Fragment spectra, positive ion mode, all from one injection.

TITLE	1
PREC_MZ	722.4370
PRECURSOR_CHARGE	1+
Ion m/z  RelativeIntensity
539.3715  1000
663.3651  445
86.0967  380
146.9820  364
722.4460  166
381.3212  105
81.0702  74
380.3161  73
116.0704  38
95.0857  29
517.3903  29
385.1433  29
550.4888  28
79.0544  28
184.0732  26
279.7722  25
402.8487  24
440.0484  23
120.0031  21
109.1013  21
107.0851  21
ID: Losses from the precursor: C3H9N to 663.3651. Low-mass fragments fit 86.0967 C5H12N+, 81.0702 C6H9+. No formula scored well. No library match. Eluted at 5.4 min.

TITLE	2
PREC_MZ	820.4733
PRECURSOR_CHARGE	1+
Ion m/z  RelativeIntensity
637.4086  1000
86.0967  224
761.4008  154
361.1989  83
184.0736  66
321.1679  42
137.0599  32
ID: Ion formula probably C42H72NNaO11P+. Eluted at 5.5 min.
Fragment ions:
- 86.0967 = C5H12N+
- 321.1679 = C16H26NaO5+
- 761.4008 = C39H63NaO11P+

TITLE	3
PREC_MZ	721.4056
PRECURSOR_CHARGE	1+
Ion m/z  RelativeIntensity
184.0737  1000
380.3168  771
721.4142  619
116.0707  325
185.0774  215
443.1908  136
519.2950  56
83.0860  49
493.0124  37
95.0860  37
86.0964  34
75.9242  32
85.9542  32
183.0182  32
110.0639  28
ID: Low-mass fragments fit 116.0707 C5H10NO2+. Candidate ion formulas, none certain: C39H58N2NaO9+, score 0.20. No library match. Eluted at 5.5 min.

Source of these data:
Source: Cucumis melo
Instrument: Q Exactive
This injection: material: leaf 1; treatment: Pseudomonas 1606 and 3610 together
Data set: bacterized plants
